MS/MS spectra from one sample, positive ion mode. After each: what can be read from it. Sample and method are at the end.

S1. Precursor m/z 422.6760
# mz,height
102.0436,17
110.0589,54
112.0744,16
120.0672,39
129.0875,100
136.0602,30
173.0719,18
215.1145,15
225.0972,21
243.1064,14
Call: No annotation. Elutes at 96 s.

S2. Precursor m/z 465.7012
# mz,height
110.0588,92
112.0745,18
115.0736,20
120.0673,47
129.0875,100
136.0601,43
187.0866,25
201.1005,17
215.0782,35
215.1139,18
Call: Unknown. Elutes at 97 s.

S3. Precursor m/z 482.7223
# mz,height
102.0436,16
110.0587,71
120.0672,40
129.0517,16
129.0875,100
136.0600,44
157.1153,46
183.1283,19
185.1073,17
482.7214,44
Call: Unassigned. Elutes at 98 s.

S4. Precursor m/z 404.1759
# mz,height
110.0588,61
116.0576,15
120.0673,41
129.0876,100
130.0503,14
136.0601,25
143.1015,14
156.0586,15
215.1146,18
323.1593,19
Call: Small ions: 130.0503 C5H8NO3+. Elutes at 101 s.

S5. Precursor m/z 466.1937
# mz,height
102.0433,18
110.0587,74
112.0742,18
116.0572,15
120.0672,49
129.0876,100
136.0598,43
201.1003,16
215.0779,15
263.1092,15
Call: Unassigned. Elutes at 103 s.

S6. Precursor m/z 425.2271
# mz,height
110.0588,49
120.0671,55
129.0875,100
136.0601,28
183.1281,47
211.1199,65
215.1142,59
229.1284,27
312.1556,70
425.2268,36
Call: No annotation. Elutes at 112 s.

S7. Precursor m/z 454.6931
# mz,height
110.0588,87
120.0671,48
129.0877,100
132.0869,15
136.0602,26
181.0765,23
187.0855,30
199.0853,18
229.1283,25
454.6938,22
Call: No annotation. Elutes at 113 s.

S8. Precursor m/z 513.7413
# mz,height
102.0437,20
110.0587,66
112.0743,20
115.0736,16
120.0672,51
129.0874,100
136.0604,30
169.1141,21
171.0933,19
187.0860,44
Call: No annotation. Elutes at 116 s.

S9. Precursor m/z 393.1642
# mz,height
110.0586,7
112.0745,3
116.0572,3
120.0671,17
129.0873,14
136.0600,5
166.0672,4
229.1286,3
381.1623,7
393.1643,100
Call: No confident match or formula. Elutes at 117 s.

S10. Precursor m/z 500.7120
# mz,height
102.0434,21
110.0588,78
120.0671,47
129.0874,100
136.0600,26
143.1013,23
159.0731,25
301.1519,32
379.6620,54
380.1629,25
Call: No annotation. Elutes at 118 s.

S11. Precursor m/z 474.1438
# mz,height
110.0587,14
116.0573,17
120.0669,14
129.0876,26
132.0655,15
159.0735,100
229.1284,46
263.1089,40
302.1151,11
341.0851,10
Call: Small ions: 132.0655 C5H10NO3+. Elutes at 119 s.

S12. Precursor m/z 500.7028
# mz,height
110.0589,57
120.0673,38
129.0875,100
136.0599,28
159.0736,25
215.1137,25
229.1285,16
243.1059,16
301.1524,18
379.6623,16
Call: No confident match or formula. Elutes at 120 s.

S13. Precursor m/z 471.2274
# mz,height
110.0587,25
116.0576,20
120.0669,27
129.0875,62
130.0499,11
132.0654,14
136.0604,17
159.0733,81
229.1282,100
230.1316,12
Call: Small ions: 132.0654 C5H10NO3+, 130.0499 C5H8NO3+. Elutes at 121 s.

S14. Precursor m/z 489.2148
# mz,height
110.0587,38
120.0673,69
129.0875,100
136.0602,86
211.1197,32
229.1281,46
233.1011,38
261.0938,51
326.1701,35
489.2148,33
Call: No confident match or formula. Elutes at 131 s.

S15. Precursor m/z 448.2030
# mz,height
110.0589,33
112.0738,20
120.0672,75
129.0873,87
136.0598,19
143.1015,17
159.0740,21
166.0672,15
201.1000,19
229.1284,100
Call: Unassigned. Elutes at 133 s.

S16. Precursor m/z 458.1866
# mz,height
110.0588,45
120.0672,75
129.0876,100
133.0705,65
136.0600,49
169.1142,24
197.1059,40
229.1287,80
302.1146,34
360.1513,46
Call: Unassigned. Elutes at 134 s.

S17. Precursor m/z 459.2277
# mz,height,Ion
110.0588,17,C4H6N4+•
120.0672,21,
129.0875,32,
133.0708,100,
136.0603,12,
159.0733,13,
177.0918,41,
197.1059,12,
229.1284,62,C7H15N7O2+•
360.1508,11,
Call: Tentative composition C24H27N8O2+. (p = 0.55). Elutes at 136 s.

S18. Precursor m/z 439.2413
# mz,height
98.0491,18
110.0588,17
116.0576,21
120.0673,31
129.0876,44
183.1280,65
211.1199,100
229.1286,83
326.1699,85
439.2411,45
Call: Unknown. Elutes at 139 s.

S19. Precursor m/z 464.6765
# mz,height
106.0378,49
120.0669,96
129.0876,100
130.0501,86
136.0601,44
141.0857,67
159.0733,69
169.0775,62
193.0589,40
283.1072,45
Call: Small ions: 130.0501 C5H8NO3+. Elutes at 149 s.

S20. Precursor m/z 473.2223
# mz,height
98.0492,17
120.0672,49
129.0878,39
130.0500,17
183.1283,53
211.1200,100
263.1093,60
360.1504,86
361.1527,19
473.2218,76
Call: Small ions: 130.0500 C5H8NO3+. Elutes at 153 s.

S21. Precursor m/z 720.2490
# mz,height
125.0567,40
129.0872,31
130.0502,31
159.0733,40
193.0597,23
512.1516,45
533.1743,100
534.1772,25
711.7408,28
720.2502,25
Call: Small ions: 130.0502 C5H8NO3+. Elutes at 156 s.

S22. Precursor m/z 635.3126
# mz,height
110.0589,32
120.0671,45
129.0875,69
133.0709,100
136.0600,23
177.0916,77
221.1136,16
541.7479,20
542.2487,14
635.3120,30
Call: Not annotated. Elutes at 163 s.

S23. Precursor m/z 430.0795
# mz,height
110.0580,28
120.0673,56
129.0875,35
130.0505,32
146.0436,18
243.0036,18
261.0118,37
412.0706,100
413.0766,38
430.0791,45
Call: Small ions: 130.0505 C5H8NO3+. Elutes at 166 s.

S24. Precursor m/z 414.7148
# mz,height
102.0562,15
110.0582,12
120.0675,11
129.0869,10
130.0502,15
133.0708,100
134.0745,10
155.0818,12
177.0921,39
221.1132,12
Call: Small ions: 155.0818 C7H11N2O2+, 130.0502 C5H8NO3+. Elutes at 183 s.

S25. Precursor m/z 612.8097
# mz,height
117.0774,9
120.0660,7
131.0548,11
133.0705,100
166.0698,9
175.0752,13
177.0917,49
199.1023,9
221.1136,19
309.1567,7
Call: Unknown. Elutes at 213 s.

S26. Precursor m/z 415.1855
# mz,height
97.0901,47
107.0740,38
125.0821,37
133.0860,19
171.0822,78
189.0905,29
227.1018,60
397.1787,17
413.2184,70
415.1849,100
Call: Small ions: 133.0860 C6H13O3+, 125.0821 C5H9N4+. Elutes at 265 s.

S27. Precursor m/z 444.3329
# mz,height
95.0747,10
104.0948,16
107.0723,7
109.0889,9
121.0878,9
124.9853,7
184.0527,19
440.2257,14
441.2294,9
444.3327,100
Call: Not annotated. Elutes at 303 s.

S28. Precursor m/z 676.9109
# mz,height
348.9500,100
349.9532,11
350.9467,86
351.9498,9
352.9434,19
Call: Reads as inorganic or metal-containing ion. (p = 0.80). Elutes at 309 s.

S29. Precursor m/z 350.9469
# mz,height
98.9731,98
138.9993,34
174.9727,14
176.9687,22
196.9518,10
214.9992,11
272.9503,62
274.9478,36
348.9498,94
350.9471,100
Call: Reads as inorganic or metal-containing ion. (p = 0.80). Elutes at 313 s.

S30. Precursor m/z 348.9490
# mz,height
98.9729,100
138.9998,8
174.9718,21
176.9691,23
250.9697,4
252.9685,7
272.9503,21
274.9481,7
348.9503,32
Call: Reads as inorganic or metal-containing ion. (p = 0.65). Elutes at 314 s.

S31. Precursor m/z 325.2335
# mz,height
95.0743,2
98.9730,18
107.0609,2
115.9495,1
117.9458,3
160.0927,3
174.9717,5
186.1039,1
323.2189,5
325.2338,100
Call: Small ions: 107.0609 C6H7N2+. Elutes at 369 s.

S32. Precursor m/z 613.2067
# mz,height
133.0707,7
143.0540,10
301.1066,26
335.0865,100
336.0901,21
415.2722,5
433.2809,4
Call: Tentative composition C31H37N2O7S2+. (p = 0.56). Elutes at 419 s.

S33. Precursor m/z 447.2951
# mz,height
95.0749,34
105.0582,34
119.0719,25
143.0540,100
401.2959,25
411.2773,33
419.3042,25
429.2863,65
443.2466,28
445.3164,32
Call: No confident match or formula. Elutes at 429 s.

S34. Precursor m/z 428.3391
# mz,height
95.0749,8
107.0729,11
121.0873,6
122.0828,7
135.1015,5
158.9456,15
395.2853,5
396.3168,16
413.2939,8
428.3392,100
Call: Small ions: 135.1015 C6H15O3+. Elutes at 438 s.

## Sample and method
Mass spectrometer: Bruker maXis II
Preparation in this study: Sec-butanol extracts of ISP2 cultures, desferrioxamine-rich fractions, LC-MS on a Bruker maXis II.
Study design: Streptomyces sp. S29 from the Atacama Desert was grown alone and in co-culture with Aspergillus niger or Botrytis cinerea. Siderophore (desferrioxamine) rich sec-butanol fractions were compared to see how co-culture changes the metabolites.
This injection: run type: medium control; medium: ISP2
Dataset: Lupine rhizosphere culture collection - Streptomyces sp. S29 coculture dataset
